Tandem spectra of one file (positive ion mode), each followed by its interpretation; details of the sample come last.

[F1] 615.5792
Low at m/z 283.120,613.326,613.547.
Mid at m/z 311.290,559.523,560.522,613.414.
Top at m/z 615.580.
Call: Likely inorganic or metal-containing ion. A better scan would help confirm this. Estimated probability 0.77. Retention 724 s.

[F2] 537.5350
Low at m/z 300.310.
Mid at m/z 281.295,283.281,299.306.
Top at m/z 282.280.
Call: Tentatively N-[2-(hexadecanoylamino)ethyl]hexadecanamide, CCCCCCCCCCCCCCCC(=O)NCCNC(=O)CCCCCCCCCCCCCCC or a related isomer (C34H68N2O2, [M+H]+). Likely class: Fatty Acyls. Estimated probability 0.68. Retention 721 s.
Structure candidates for C34H68N2O2 [M+H]+, most likely first: N-[2-(hexadecanoylamino)ethyl]hexadecanamide, CCCCCCCCCCCCCCCC(=O)NCCNC(=O)CCCCCCCCCCCCCCC (0.68); none of these (0.32)
Peak assignments: 281.295: C18H37N2+; 282.280: C18H36NO+; 299.306: C18H39N2O+

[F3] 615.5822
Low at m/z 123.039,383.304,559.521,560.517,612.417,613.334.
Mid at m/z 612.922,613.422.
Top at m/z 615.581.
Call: Likely inorganic or metal-containing ion. A better scan would help confirm this. Estimated probability 0.64. Retention 729 s.

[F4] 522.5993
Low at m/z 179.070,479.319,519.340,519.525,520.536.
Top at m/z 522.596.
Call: Tentative composition C36H76N+. Retention 729 s.

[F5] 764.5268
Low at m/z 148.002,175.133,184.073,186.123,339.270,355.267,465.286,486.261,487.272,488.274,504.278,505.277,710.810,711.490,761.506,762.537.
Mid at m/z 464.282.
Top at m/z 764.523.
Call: Tentative composition C43H75NO8P+. A better scan would help confirm this. Retention 651 s.

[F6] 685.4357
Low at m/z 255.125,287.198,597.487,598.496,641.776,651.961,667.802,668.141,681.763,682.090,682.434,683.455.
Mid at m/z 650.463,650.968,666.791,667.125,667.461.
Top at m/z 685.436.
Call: Ion formula C42H63NaO4P+; adduct and structure open. This ion alone may not settle the call. Retention 714 s.

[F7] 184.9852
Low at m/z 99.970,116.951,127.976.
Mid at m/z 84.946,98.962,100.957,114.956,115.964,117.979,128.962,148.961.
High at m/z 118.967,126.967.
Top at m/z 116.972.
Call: Likely inorganic or metal-containing ion. Estimated probability 0.80. Retention 793 s.

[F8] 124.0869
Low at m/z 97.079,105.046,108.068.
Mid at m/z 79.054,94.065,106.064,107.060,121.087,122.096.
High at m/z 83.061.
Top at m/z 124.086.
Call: Ion formula C6H10N3+; adduct and structure open. Retention 791 s.

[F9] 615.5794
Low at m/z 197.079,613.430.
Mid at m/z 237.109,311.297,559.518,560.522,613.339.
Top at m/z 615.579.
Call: Likely inorganic or metal-containing ion. A better scan would help confirm this. Estimated probability 0.78. Retention 726 s.

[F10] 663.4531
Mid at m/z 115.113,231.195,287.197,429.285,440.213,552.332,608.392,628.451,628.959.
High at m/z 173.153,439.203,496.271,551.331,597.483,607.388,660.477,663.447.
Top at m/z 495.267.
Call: Mass differences fit C4H8 to 607.388. By mass alone: 115.113 C7H15O+. No formula scored well. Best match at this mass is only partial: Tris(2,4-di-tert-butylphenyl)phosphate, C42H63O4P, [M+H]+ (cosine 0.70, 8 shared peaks). Retention 717 s.

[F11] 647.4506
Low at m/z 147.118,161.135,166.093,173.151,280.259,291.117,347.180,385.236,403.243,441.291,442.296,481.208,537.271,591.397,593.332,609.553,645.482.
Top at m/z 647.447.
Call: By mass alone: 147.118 C11H15+. No formula scored well. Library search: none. Retention 651 s.

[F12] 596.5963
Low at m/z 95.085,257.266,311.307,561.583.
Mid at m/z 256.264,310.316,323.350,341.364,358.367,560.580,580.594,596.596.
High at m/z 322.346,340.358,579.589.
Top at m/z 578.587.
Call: Tentatively the lipid Cer 38:0;O2 (C38H77NO3, [M+H]+). Estimated probability 0.63. Retention 652 s.
Peak assignments: 95.085: C7H11+; 256.264: C16H34NO+; 322.346: C22H44N+; 340.358: C22H46NO+; 358.367: C22H48NO2+; 560.580: C38H74NO+ loss of 2 H2O; 578.587: C38H76NO2+ loss of H2O; 596.596: precursor

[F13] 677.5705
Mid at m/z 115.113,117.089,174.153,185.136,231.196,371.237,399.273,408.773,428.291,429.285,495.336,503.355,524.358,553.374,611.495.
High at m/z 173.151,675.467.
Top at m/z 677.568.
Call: By mass alone: 115.113 C7H15O+. No formula scored well. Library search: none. Retention 762 s.

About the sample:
Sample origin: Homo sapiens
Acquired on: maXis
Preparation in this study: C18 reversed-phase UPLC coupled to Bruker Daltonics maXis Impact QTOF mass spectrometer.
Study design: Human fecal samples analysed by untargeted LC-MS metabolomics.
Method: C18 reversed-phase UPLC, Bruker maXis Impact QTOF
Material: feces
Project: ONR - Human- QTOF
